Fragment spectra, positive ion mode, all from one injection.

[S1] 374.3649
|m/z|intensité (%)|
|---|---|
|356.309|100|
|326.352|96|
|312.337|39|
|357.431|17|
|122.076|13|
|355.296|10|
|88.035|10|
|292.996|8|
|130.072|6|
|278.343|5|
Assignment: Ion formula probably C22H48NO3+. Some main peaks are unassigned, so the spectrum may be mixed. Observed at 616 s.

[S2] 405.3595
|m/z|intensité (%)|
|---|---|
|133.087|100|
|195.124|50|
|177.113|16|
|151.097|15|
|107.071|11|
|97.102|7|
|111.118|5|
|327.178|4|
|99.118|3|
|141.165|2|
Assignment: C23H49O5+; most likely C23H48O5 as [M+H]+. No structure assigned. Observed at 630 s.
Possible structures for C23H48O5 [M+H]+ (probability): 2-[2-[2-(2-pentadecoxyethoxy)ethoxy]ethoxy]ethanol, CCCCCCCCCCCCCCCOCCOCCOCCOCCO (0.30) | other (0.70)
Peak assignments: 97.102 = C7H13+ | 107.071 = C4H11O3+ | 111.118 = C8H15+ | 151.097 = C6H15O4+ | 195.124 = C8H19O5+

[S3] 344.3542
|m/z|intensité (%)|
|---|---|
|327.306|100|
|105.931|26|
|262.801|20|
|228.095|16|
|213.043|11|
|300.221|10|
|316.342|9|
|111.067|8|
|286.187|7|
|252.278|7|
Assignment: Ion formula probably C21H46NO2+. Some main peaks are unassigned, so the spectrum may be mixed. Observed at 639 s.

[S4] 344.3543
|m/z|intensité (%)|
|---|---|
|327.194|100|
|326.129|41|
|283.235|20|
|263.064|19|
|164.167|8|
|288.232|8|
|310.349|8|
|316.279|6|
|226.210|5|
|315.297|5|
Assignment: Ion formula probably C21H46NO2+. Some main peaks are unassigned, so the spectrum may be mixed. Observed at 596 s.

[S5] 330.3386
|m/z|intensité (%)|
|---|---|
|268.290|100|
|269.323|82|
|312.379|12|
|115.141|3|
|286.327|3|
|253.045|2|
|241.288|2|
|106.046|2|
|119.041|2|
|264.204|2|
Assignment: Ion formula C20H44NO2+; adduct and structure open. A better scan would help confirm this. Some main peaks are unassigned, so the spectrum may be mixed. Observed at 650 s.

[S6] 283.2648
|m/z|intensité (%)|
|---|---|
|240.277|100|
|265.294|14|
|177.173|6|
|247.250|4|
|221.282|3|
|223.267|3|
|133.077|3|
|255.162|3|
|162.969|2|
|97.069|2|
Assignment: Ion formula probably C18H35O2+. A better scan would help confirm this. Some main peaks are unassigned, so the spectrum may be mixed. Observed at 642 s.

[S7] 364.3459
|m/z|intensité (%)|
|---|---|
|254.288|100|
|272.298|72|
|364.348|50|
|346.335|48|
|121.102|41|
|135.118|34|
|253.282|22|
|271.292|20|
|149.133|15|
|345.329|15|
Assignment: Neutral losses: H2O to 346.335. Low-mass fragments fit 149.133 C11H17+, 135.118 C10H15+, 121.102 C9H13+. Observed at 603 s.

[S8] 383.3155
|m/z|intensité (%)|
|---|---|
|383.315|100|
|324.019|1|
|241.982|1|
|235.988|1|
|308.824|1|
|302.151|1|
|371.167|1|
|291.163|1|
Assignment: Ion formula C21H44NaO4+; adduct and structure open. Another ion of the same compound would help confirm this. Observed at 653 s.

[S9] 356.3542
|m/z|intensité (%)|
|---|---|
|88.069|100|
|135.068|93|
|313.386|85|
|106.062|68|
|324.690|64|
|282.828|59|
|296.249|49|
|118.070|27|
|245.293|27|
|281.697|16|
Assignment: Ion formula probably C22H46NO2+. Observed at 629 s.

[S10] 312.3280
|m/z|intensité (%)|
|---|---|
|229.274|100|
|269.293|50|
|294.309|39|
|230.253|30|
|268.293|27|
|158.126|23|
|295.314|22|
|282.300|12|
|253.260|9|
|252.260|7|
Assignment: Ion formula probably C20H42NO+. A better scan would help confirm this. Some main peaks are unassigned, so the spectrum may be mixed. Observed at 627 s.

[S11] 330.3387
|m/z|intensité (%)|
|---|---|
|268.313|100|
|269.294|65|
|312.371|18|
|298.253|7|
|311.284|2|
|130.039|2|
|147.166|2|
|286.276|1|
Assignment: Ion formula probably C20H44NO2+. A better scan would help confirm this. Observed at 622 s.

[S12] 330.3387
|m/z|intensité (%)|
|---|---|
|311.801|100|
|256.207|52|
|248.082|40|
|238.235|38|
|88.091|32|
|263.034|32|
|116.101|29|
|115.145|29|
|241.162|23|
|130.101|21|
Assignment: Ion formula probably C20H44NO2+. Some main peaks are unassigned, so the spectrum may be mixed. Observed at 602 s.

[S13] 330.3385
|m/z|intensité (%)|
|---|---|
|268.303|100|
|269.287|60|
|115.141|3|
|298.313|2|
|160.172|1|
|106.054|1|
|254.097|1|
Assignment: Ion formula C20H44NO2+; adduct and structure open. A better scan would help confirm this. Some main peaks are unassigned, so the spectrum may be mixed. Observed at 612 s.

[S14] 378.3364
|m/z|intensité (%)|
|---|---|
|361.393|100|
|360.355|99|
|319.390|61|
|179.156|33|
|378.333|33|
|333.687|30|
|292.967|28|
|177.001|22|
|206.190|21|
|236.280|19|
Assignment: Ion formula C22H45NNaO2+; adduct and structure open. Another ion of the same compound would help confirm this. Some main peaks are unassigned, so the spectrum may be mixed. Observed at 610 s.

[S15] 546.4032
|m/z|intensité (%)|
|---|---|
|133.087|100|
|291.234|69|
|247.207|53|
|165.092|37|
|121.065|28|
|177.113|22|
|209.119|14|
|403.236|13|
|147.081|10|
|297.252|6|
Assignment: Tentatively CCCCCCCCCc1ccc(OCCOCCOCCOCCOCCOCCOCCO)cc1 or a related isomer (C29H52O8, [M+NH4]+). Observed at 645 s.
Possible structures for C29H52O8 [M+NH4]+ (probability): CCCCCCCCCc1ccc(OCCOCCOCCOCCOCCOCCOCCO)cc1 (0.21) | CCCCCCC(C)(C)c1ccc(OCCOCCOCCOCCOCCOCCOCCO)cc1 (0.17) | other (0.62)
Peak assignments: 121.065 = C8H9O+ | 147.081 = C10H11O+ | 165.092 = C10H13O2+ | 209.119 = C12H17O3+ | 247.207 = C17H27O+ | 291.234 = C19H31O2+ | 403.236 = C20H35O8+

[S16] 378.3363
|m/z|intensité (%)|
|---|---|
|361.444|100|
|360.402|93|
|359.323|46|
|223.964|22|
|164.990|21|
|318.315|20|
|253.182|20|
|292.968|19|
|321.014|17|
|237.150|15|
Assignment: Ion formula probably C22H45NNaO2+. Another ion of the same compound would help confirm this. Some main peaks are unassigned, so the spectrum may be mixed. Observed at 600 s.

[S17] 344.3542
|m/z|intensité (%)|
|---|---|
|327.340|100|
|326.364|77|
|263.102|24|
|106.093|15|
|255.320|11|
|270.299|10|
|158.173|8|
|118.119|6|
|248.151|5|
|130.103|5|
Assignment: Ion formula probably C21H46NO2+. Some main peaks are unassigned, so the spectrum may be mixed. Observed at 610 s.

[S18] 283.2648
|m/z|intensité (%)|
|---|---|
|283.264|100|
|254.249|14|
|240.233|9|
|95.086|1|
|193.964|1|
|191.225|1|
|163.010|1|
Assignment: Ion formula probably C18H35O2+. A better scan would help confirm this. Observed at 641 s.

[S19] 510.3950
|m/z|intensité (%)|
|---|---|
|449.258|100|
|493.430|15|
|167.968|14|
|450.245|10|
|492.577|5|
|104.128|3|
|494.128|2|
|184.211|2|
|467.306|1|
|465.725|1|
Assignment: Ion formula probably C26H57NO6P+. Some main peaks are unassigned, so the spectrum may be mixed. Observed at 622 s.

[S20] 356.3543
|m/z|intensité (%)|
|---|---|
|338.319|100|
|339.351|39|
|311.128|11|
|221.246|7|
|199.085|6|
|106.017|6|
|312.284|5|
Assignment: C22H46NO2+; most likely C22H45NO2 as [M+H]+. No structure assigned. Observed at 609 s.

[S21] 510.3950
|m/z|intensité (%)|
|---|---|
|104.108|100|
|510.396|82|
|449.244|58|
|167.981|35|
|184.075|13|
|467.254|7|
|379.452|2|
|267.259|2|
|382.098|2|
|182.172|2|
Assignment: Ion formula probably C26H57NO6P+. A better scan would help confirm this. Observed at 622 s.
Peak assignments: 104.108 = C5H14NO+ | 184.075 = C5H15NO4P+ | 510.396 = C26H57NO6P+ (precursor)

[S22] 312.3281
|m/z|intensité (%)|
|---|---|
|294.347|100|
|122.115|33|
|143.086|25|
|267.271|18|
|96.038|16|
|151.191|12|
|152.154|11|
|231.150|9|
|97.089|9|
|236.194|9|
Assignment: Ion formula probably C20H42NO+. A better scan would help confirm this. Some main peaks are unassigned, so the spectrum may be mixed. Observed at 653 s.

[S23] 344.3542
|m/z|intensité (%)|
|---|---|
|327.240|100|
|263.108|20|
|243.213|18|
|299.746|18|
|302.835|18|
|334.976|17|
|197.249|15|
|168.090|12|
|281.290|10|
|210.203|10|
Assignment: Ion formula probably C21H46NO2+. Some main peaks are unassigned, so the spectrum may be mixed. Observed at 630 s.

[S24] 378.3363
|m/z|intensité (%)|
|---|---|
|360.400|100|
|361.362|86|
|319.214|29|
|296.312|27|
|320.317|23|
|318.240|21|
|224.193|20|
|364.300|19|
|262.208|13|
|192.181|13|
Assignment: Ion formula C22H45NNaO2+; adduct and structure open. Another ion of the same compound would help confirm this. Some main peaks are unassigned, so the spectrum may be mixed. Observed at 620 s.

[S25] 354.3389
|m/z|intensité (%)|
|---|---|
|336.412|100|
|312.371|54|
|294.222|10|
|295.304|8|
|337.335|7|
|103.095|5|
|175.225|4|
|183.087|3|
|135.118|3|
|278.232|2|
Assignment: Ion formula probably C22H44NO2+. A better scan would help confirm this. Some main peaks are unassigned, so the spectrum may be mixed. Observed at 614 s.

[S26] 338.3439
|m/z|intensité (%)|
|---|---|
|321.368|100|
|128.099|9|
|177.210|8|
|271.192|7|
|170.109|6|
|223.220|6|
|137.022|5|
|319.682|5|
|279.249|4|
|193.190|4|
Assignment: Ion formula probably C22H44NO+. A better scan would help confirm this. Some main peaks are unassigned, so the spectrum may be mixed. Observed at 628 s.

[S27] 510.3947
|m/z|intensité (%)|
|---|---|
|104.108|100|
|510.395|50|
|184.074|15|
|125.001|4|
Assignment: Likely the lipid LPC O-18:0 (C26H56NO6P, [M+H]+). Observed at 612 s.
Peak assignments: 104.108 = C5H14NO+ | 184.074 = C5H15NO4P+ | 510.395 = C26H57NO6P+ (precursor)

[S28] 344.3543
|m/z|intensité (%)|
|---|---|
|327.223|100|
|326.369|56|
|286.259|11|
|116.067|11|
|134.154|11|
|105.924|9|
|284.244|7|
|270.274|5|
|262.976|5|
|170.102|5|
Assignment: Ion formula probably C21H46NO2+. A better scan would help confirm this. Some main peaks are unassigned, so the spectrum may be mixed. Observed at 652 s.

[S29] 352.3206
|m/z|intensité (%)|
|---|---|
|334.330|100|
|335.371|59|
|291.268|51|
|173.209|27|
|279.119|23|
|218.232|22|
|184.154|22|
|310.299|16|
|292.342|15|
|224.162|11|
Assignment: Ion formula probably C20H43NNaO2+. Another ion of the same compound would help confirm this. Some main peaks are unassigned, so the spectrum may be mixed. Observed at 593 s.

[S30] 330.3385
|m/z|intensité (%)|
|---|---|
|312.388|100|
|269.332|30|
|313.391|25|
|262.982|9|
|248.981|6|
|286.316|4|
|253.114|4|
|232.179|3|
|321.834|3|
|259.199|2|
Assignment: Ion formula probably C20H44NO2+. Observed at 644 s.

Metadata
Species: Homo sapiens
MS platform: LTQ Orbitrap Velos
Preparation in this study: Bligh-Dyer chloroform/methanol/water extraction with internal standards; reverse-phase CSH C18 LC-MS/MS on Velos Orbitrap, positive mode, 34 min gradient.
Time: 48 h
Treatment: viral protein NSP4 plasmid
Strain: HEK293T
Material: cells
Study: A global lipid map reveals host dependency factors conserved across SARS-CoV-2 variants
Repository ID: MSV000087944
